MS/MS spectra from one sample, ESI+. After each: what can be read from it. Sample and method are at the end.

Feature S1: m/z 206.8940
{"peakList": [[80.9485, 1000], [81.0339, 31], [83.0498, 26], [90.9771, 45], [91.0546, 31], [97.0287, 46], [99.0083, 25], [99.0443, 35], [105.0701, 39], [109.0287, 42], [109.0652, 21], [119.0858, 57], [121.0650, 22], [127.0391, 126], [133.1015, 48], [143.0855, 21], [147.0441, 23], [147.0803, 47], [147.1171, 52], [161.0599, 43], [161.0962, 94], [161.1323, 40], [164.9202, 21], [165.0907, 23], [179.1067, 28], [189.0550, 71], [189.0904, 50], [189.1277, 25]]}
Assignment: Likely salt cluster ion: CHO2Cl2Na4+. (p = 0.94). Observed at 45 s.

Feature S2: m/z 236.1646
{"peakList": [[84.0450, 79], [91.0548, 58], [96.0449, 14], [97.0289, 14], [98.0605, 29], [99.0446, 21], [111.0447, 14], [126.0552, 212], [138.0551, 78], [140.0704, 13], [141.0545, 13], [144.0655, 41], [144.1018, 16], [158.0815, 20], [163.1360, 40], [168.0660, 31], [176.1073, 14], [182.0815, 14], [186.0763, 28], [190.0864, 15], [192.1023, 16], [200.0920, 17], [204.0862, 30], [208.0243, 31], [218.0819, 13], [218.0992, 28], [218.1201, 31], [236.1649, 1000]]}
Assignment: Likely formula C14H21NO2 ([M+H]+, ion C14H22NO2+). (p = 0.84). Observed at 59 s.
Peaks: 84.0450 C4H6NO+ | 91.0548 C7H7+ | 96.0449 C5H6NO+ | 97.0289 C5H5O2+ | 98.0605 C5H8NO+ | 99.0446 C5H7O2+ | 111.0447 C6H7O2+ | 126.0552 C6H8NO2+ | 138.0551 C7H8NO2+ (loss of C7H14) | 140.0704 C7H10NO2+ (loss of C7H12) | 144.1018 C7H14NO2+ (loss of C7H8) | 163.1360 C11H17N+• | 176.1073 C11H14NO+ (loss of C3H8O) | 192.1023 C11H14NO2+ (loss of C3H8) | 236.1649 C14H22NO2+ (precursor)

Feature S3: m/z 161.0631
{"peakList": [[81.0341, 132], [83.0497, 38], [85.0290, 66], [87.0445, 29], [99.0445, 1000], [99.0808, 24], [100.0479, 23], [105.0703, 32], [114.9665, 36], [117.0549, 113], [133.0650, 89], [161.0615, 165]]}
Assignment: Tentative formulas, best first: C7H13O2S+ (score 0.82, explains 63%). Assuming C7H13O2S+: main product ions: 99.0445 C5H7O2+, 85.0290 C4H5O2+, 81.0341 C5H5O+. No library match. Observed at 65 s.

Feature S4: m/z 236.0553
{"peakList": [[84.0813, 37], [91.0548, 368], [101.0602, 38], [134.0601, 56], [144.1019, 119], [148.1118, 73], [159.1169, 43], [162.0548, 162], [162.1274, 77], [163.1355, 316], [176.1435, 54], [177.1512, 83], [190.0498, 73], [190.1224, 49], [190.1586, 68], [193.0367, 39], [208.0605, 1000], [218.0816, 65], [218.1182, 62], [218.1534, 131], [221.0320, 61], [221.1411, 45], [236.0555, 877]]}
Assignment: Likely formula C11H9NO5 ([M+H]+, ion C11H10NO5+). (p = 0.75). Observed at 182 s.
Peaks: 91.0548 C7H7+ | 134.0601 C8H8NO+ | 162.0548 C9H8NO2+ (loss of C2H2O3) | 190.0498 C10H8NO3+ (loss of CH2O2) | 208.0605 C10H10NO4+ (loss of CO) | 236.0555 C11H10NO5+ (precursor)

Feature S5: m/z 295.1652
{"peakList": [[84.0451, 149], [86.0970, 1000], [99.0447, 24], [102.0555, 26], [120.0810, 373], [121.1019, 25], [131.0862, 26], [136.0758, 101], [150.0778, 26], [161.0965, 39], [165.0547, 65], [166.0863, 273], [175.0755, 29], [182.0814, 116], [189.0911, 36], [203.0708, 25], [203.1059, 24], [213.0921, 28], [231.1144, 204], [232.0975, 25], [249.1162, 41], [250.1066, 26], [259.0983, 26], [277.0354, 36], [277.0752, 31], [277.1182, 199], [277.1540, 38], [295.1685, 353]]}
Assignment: Likely formula C15H22N2O4 ([M+H]+, ion C15H23N2O4+). Likely class: Carboxylic acids and derivatives. (p = 0.95). Observed at 183 s.
Structure candidates for C15H22N2O4 [M+H]+, most likely first: H-Leu-Tyr-OH, CC(C)CC(N)C(=O)NC(Cc1ccc(O)cc1)C(=O)O (0.19) | Ile-Tyr, CCC(C)C(N)C(=O)NC(Cc1ccc(O)cc1)C(=O)O (0.06) | none of these (0.75)
Peaks: 84.0451 C4H6NO+ | 86.0970 C5H12N+ | 120.0810 C8H10N+ | 136.0758 C8H10NO+ | 165.0547 C9H9O3+ | 166.0863 C9H12NO2+ | 182.0814 C9H12NO3+ | 231.1144 C13H15N2O2+ (loss of C2H8O2) | 295.1685 C15H23N2O4+ (precursor)

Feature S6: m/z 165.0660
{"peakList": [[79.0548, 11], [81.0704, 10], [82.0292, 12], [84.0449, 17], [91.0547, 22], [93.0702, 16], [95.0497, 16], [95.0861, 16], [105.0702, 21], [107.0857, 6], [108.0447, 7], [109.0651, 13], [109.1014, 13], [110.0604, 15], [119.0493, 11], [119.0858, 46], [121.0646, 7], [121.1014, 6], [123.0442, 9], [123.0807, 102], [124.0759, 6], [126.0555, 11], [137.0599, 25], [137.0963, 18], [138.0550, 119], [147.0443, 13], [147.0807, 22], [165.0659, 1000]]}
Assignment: Tentatively ricinine, COc1ccn(C)c(=O)c1C#N or a related isomer (C8H8N2O2, [M+H]+). Observed at 185 s.

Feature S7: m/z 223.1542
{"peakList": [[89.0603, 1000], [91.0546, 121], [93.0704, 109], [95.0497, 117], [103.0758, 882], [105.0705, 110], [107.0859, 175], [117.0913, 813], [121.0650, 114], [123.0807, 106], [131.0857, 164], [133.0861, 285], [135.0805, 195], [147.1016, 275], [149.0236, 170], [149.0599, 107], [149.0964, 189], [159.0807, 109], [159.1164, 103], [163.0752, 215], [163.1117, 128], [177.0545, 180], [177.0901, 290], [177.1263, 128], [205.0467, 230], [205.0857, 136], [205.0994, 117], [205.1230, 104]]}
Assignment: Tentatively Tetraglyme, COCCOCCOCCOCCOC or a related isomer (C10H22O5, [M+H]+). This scan alone may not settle the call. (p = 0.64). Observed at 229 s.
Structure candidates for C10H22O5 [M+H]+, most likely first: Tetraglyme, COCCOCCOCCOCCOC (0.18) | none of these (0.82)
Peaks: 89.0603 C4H9O2+ | 91.0546 C7H7+ | 93.0704 C7H9+ | 95.0497 C6H7O+ | 103.0758 C5H11O2+ | 105.0705 C8H9+ | 107.0859 C8H11+ | 117.0913 C6H13O2+ | 121.0650 C8H9O+ | 123.0807 C8H11O+ | 133.0861 C6H13O3+ (loss of C4H10O2) | 135.0805 C9H11O+ (loss of CH12O4) | 147.1016 C7H15O3+ (loss of C3H8O2)

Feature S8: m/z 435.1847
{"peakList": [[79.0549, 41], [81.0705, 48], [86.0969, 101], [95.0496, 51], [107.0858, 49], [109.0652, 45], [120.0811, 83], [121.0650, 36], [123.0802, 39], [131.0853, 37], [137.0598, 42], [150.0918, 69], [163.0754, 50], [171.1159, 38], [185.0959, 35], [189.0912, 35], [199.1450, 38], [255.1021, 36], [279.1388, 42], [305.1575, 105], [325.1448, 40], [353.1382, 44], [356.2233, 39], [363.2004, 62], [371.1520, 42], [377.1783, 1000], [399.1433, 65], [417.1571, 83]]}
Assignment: By mass alone: 150.0918 C9H12NO+, 120.0811 C8H10N+, 95.0496 C6H7O+, 86.0969 C5H12N+. No confident formula. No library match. Observed at 280 s.

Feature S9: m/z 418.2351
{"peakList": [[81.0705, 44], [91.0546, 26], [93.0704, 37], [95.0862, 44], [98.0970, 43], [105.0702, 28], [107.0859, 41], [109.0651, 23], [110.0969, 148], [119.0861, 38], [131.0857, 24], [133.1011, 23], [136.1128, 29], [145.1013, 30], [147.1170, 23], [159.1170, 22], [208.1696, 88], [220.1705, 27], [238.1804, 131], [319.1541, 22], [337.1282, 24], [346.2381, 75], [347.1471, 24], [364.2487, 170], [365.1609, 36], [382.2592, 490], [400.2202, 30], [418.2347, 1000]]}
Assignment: Neutral losses: HCl to 382.2592. By mass alone: 145.1013 C11H13+, 136.1128 C9H14N+, 119.0861 C9H11+, 110.0969 C7H12N+, 107.0859 C8H11+, 105.0702 C8H9+, 98.0970 C6H12N+, 95.0862 C7H11+, 93.0704 C7H9+, 91.0546 C7H7+, 81.0705 C6H9+. No confident formula. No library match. Observed at 317 s.

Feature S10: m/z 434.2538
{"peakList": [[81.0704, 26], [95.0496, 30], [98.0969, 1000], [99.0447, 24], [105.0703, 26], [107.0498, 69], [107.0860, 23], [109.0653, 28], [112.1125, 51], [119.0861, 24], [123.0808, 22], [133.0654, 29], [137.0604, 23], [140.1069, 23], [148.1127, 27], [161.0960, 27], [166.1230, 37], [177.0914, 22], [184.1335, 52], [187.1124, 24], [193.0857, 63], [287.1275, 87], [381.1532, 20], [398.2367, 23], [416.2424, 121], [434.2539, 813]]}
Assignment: Likely formula C24H35NO6 ([M+H]+, ion C24H36NO6+). (p = 0.87). Observed at 321 s.
Peaks: 98.0969 C6H12N+ | 107.0498 C7H7O+ | 112.1125 C7H14N+ | 184.1335 C10H18NO2+ | 193.0857 C11H13O3+ | 434.2539 C24H36NO6+ (precursor)

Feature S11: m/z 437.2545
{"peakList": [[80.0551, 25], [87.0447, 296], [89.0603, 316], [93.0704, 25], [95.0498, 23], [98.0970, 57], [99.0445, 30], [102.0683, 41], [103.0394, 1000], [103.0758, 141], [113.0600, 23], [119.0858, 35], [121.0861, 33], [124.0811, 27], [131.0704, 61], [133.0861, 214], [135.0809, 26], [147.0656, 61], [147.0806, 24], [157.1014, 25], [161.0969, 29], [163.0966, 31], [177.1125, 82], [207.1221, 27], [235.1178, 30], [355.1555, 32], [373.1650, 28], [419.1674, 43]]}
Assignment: By mass alone: 147.0656 C6H11O4+, 133.0861 C6H13O3+, 131.0704 C6H11O3+, 103.0758 C5H11O2+, 103.0394 C4H7O3+, 98.0970 C6H12N+, 89.0603 C4H9O2+, 87.0447 C4H7O2+. Possible markers: 133.0861 (polyethylene glycol unit), 89.0603 (polyethylene glycol unit). Tentative formulas, best first: C24H37O7+ (score 0.26, explains 84%). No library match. Observed at 330 s.

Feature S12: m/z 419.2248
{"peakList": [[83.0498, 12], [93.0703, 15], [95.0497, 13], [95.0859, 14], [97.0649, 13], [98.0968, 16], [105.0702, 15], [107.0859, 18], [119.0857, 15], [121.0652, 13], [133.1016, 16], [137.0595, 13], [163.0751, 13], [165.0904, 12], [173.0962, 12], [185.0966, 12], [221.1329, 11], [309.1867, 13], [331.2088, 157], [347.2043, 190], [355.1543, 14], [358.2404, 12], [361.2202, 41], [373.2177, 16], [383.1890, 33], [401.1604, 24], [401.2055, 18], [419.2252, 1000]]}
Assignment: By mass alone: 133.1016 C10H13+, 121.0652 C8H9O+, 119.0857 C9H11+, 107.0859 C8H11+, 105.0702 C8H9+, 98.0968 C6H12N+, 97.0649 C6H9O+, 95.0859 C7H11+, 95.0497 C6H7O+, 93.0703 C7H9+, 83.0498 C5H7O+. No confident formula. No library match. Observed at 337 s.

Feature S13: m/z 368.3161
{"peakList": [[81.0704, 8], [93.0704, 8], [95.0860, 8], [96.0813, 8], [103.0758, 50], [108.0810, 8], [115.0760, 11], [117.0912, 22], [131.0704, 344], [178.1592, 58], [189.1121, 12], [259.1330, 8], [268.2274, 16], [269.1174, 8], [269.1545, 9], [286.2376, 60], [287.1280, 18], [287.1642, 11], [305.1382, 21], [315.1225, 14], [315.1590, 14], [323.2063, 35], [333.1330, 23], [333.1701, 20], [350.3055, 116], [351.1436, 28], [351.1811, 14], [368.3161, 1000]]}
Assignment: Likely formula C22H41NO3 ([M+H]+, ion C22H42NO3+). (p = 0.83). Observed at 351 s.
Peaks: 103.0758 C5H11O2+ | 117.0912 C6H13O2+ | 131.0704 C6H11O3+ | 178.1592 C12H20N+ | 268.2274 C16H30NO2+ | 286.2376 C16H32NO3+ (loss of C6H10) | 350.3055 C22H40NO2+ (loss of H2O) | 368.3161 C22H42NO3+ (precursor)

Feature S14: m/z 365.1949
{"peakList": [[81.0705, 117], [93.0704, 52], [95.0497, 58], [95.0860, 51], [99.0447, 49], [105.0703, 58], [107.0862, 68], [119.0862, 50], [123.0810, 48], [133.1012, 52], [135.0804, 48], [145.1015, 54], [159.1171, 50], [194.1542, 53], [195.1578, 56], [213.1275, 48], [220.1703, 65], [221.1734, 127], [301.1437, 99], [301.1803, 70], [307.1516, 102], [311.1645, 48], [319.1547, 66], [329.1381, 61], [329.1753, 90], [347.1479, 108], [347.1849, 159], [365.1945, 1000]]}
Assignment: Neutral losses: H2O to 347.1849, 2 H2O to 329.1753, C2H6O to 319.1547, CH2O2 + H2O to 301.1803. By mass alone: 159.1171 C12H15+, 145.1015 C11H13+, 135.0804 C9H11O+, 133.1012 C10H13+, 123.0810 C8H11O+, 119.0862 C9H11+, 107.0862 C8H11+, 105.0703 C8H9+, 99.0447 C5H7O2+, 95.0860 C7H11+, 95.0497 C6H7O+, 93.0704 C7H9+, 81.0705 C6H9+. Tentative formulas, best first: C15H30ClN4O4+ (score 0.10, explains 79%). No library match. Observed at 358 s.

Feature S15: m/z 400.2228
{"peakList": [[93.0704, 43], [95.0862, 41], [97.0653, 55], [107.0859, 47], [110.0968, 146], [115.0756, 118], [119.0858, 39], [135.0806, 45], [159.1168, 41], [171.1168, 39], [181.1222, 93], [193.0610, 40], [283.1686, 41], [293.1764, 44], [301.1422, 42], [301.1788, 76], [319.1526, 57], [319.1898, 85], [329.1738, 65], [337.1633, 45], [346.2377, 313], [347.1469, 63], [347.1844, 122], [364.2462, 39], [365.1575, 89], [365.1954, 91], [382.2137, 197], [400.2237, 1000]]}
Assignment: Neutral losses: H2O to 382.2137, HCl to 364.2462. By mass alone: 171.1168 C13H15+, 159.1168 C12H15+, 135.0806 C9H11O+, 119.0858 C9H11+, 115.0756 C6H11O2+, 110.0968 C7H12N+, 107.0859 C8H11+, 97.0653 C6H9O+, 95.0862 C7H11+, 93.0704 C7H9+. No confident formula. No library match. Observed at 373 s.

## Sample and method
Source given for the study: environmental samples
MS platform: Q Exactive
Preparation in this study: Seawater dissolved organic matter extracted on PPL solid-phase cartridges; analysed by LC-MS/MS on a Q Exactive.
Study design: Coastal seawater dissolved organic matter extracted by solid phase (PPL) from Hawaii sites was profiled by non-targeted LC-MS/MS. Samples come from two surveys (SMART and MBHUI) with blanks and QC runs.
Run details: material: seawater dissolved organic matter (PPL extract); setting: coastal survey (SMART); extract: PPL solid phase extraction
Data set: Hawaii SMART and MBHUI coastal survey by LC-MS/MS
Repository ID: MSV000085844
